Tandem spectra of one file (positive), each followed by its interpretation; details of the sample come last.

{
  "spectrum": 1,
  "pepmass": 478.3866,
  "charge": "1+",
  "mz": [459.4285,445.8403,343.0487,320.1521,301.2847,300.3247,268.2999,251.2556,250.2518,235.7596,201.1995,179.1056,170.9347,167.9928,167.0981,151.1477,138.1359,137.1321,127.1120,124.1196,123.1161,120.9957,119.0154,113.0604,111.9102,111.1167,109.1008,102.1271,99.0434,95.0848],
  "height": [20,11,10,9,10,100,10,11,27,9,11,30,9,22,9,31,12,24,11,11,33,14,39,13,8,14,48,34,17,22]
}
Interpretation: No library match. No formula scored well. Small ions: 151.1477 C11H19+, 137.1321 C10H17+, 127.1120 C8H15O+, 123.1161 C9H15+, 111.1167 C8H15+, 109.1008 C8H13+, 102.1271 C6H16N+, 95.0848 C7H11+. It comes off at 2006 s.

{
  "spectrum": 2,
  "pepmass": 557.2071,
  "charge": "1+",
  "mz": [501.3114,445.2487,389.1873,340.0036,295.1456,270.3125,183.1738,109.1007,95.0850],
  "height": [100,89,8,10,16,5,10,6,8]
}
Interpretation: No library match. No formula scored well. Small ions: 109.1007 C8H13+, 95.0850 C7H11+. It comes off at 1947 s.

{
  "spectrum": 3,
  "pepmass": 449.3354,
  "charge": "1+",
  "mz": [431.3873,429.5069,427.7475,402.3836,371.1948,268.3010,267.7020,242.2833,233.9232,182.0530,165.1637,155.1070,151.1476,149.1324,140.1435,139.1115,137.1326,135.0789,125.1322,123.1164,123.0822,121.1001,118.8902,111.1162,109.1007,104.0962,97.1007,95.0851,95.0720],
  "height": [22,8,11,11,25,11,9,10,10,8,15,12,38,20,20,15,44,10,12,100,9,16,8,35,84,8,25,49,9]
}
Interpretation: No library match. No formula scored well. Small ions: 165.1637 C12H21+, 151.1476 C11H19+, 149.1324 C11H17+, 140.1435 C9H18N+, 139.1115 C9H15O+, 137.1326 C10H17+, 125.1322 C9H17+, 123.1164 C9H15+, 121.1001 C9H13+, 111.1162 C8H15+, 109.1007 C8H13+, 97.1007 C7H13+, 95.0851 C7H11+. It comes off at 2075 s.

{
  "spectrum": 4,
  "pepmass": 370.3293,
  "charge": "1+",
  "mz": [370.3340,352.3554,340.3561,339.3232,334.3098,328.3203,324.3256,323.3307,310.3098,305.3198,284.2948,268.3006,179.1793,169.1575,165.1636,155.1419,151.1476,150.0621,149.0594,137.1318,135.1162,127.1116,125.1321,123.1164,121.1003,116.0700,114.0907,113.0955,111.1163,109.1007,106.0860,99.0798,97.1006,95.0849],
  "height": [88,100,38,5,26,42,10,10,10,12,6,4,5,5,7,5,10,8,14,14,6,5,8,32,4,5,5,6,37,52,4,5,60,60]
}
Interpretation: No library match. No formula scored well. Small ions: 165.1636 C12H21+, 151.1476 C11H19+, 137.1318 C10H17+, 135.1162 C10H15+, 127.1116 C8H15O+, 125.1321 C9H17+, 123.1164 C9H15+, 116.0700 C5H10NO2+, 111.1163 C8H15+, 109.1007 C8H13+, 97.1006 C7H13+, 95.0849 C7H11+. It comes off at 1981 s.

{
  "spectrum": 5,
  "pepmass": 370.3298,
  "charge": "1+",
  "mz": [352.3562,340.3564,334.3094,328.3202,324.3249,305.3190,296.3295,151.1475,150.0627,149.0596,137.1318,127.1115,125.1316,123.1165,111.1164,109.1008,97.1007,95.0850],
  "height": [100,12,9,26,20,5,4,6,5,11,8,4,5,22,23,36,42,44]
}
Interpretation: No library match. No formula scored well. Small ions: 151.1475 C11H19+, 137.1318 C10H17+, 123.1165 C9H15+, 111.1164 C8H15+, 109.1008 C8H13+, 97.1007 C7H13+, 95.0850 C7H11+. It comes off at 2046 s.

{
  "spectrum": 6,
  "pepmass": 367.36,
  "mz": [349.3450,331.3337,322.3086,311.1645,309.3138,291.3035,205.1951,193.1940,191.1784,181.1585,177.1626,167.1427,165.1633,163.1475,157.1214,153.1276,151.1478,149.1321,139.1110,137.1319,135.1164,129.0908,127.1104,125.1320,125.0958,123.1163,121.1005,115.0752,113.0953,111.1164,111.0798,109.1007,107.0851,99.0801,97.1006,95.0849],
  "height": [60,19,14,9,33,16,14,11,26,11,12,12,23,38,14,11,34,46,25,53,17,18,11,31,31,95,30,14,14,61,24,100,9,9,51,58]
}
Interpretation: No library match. No formula scored well. Small ions: 167.1427 C11H19O+, 165.1633 C12H21+, 163.1475 C12H19+, 153.1276 C10H17O+, 151.1478 C11H19+, 149.1321 C11H17+, 137.1319 C10H17+, 135.1164 C10H15+, 129.0908 C7H13O2+, 125.1320 C9H17+, 125.0958 C8H13O+, 123.1163 C9H15+, 121.1005 C9H13+, 115.0752 C6H11O2+, 111.1164 C8H15+, 109.1007 C8H13+, 107.0851 C8H11+, 99.0801 C6H11O+, 97.1006 C7H13+, 95.0849 C7H11+. It comes off at 2066 s.

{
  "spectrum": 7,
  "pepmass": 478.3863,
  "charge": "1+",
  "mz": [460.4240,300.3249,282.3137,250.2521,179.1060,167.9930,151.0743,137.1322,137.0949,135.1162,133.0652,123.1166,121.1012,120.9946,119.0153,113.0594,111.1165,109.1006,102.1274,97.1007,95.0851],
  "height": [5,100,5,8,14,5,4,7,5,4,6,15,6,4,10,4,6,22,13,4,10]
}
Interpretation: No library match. No formula scored well. Small ions: 137.1322 C10H17+, 123.1166 C9H15+, 121.1012 C9H13+, 111.1165 C8H15+, 109.1006 C8H13+, 102.1274 C6H16N+, 95.0851 C7H11+. It comes off at 2071 s.

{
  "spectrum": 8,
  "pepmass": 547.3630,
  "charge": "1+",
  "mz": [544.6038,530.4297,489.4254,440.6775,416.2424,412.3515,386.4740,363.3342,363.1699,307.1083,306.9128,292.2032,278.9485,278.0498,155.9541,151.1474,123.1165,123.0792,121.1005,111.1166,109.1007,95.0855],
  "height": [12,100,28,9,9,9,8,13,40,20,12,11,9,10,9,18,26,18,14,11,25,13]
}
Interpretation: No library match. No formula scored well. Small ions: 151.1474 C11H19+, 123.1165 C9H15+, 121.1005 C9H13+, 111.1166 C8H15+, 109.1007 C8H13+, 95.0855 C7H11+. It comes off at 1944 s.

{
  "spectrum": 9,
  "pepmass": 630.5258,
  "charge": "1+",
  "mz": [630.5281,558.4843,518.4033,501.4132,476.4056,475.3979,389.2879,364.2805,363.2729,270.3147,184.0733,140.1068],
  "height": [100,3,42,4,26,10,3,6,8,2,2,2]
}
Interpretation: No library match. No formula scored well. It comes off at 1953 s.

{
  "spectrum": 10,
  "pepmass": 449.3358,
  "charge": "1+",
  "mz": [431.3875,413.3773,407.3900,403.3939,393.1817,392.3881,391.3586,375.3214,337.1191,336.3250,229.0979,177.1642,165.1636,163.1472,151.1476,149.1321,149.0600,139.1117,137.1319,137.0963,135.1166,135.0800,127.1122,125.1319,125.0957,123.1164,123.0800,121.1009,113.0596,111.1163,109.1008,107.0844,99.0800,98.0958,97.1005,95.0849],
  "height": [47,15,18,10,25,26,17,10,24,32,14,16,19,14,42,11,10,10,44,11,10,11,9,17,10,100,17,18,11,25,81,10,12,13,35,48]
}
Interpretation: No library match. No formula scored well. Small ions: 165.1636 C12H21+, 163.1472 C12H19+, 151.1476 C11H19+, 149.1321 C11H17+, 139.1117 C9H15O+, 137.1319 C10H17+, 137.0963 C9H13O+, 135.1166 C10H15+, 135.0800 C9H11O+, 125.1319 C9H17+, 125.0957 C8H13O+, 123.1164 C9H15+, 123.0800 C8H11O+, 121.1009 C9H13+, 113.0596 C6H9O2+, 111.1163 C8H15+, 109.1008 C8H13+, 99.0800 C6H11O+, 98.0958 C6H12N+, 97.1005 C7H13+, 95.0849 C7H11+. It comes off at 1950 s.

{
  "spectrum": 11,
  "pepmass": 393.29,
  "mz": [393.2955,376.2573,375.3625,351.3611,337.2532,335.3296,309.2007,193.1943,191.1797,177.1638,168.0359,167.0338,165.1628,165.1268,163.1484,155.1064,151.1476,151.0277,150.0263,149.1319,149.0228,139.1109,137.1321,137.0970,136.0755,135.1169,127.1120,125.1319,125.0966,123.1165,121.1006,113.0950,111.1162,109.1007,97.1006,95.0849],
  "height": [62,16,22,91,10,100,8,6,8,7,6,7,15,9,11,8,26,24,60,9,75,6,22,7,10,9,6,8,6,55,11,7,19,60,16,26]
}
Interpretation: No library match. No formula scored well. Small ions: 165.1628 C12H21+, 165.1268 C11H17O+, 163.1484 C12H19+, 155.1064 C9H15O2+, 151.1476 C11H19+, 149.1319 C11H17+, 137.1321 C10H17+, 136.0755 C8H10NO+, 135.1169 C10H15+, 127.1120 C8H15O+, 125.1319 C9H17+, 123.1165 C9H15+, 121.1006 C9H13+, 111.1162 C8H15+, 109.1007 C8H13+, 97.1006 C7H13+, 95.0849 C7H11+. It comes off at 2013 s.

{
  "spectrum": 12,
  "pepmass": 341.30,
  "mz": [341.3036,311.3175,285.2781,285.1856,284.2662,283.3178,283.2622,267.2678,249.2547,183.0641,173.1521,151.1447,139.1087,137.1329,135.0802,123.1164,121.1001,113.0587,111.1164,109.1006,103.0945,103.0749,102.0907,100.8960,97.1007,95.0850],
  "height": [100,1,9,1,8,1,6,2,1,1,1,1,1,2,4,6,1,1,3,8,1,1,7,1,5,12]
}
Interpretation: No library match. No formula scored well. Small ions: 135.0802 C9H11O+, 123.1164 C9H15+, 121.1001 C9H13+, 111.1164 C8H15+, 109.1006 C8H13+, 103.0749 C5H11O2+, 97.1007 C7H13+, 95.0850 C7H11+. It comes off at 1924 s.

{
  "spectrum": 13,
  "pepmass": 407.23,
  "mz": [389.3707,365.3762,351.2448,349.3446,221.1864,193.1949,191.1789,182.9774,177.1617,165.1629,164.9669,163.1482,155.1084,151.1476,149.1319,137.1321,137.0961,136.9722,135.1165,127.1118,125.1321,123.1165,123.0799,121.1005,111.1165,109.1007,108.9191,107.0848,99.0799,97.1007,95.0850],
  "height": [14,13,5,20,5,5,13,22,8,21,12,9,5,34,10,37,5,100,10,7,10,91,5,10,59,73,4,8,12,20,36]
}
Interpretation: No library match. No formula scored well. Small ions: 165.1629 C12H21+, 163.1482 C12H19+, 151.1476 C11H19+, 149.1319 C11H17+, 137.1321 C10H17+, 137.0961 C9H13O+, 135.1165 C10H15+, 127.1118 C8H15O+, 125.1321 C9H17+, 123.1165 C9H15+, 121.1005 C9H13+, 111.1165 C8H15+, 109.1007 C8H13+, 107.0848 C8H11+, 97.1007 C7H13+, 95.0850 C7H11+. It comes off at 1974 s.

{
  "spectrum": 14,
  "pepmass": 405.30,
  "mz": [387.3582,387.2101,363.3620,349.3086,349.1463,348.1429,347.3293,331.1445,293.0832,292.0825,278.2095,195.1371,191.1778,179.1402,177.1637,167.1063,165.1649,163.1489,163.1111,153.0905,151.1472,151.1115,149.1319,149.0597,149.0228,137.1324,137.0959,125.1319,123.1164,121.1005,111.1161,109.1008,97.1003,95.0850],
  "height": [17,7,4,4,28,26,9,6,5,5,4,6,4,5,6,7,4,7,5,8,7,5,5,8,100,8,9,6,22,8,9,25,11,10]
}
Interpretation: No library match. No formula scored well. Small ions: 151.1472 C11H19+, 137.1324 C10H17+, 137.0959 C9H13O+, 125.1319 C9H17+, 123.1164 C9H15+, 121.1005 C9H13+, 111.1161 C8H15+, 109.1008 C8H13+, 97.1003 C7H13+, 95.0850 C7H11+. It comes off at 1968 s.

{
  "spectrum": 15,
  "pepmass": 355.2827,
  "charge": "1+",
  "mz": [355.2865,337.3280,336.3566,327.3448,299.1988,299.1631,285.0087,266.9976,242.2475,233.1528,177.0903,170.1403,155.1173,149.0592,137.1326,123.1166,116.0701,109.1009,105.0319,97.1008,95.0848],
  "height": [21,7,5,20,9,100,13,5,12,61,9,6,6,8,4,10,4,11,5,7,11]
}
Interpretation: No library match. No formula scored well. Small ions: 155.1173 C8H15N2O+, 123.1166 C9H15+, 109.1009 C8H13+, 97.1008 C7H13+, 95.0848 C7H11+. It comes off at 1937 s.

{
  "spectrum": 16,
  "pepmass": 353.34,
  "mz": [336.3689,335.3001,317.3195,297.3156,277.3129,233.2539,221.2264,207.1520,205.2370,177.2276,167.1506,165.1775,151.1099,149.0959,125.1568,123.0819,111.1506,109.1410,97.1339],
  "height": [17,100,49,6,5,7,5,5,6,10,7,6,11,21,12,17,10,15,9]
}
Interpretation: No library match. No formula scored well. Small ions: 149.0959 C10H13O+. It comes off at 2015 s.

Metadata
Organism or sample type: Homo sapiens
Mass spectrometer: LTQ Orbitrap Velos
Study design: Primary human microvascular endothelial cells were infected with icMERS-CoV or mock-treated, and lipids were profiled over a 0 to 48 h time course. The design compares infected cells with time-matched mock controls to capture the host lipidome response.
Extract: MPLEx chloroform phase (lipids)
Treatment: icMERS-CoV infection
Material: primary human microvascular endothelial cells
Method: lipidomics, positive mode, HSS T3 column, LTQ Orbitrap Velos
Time: 24 h
Project: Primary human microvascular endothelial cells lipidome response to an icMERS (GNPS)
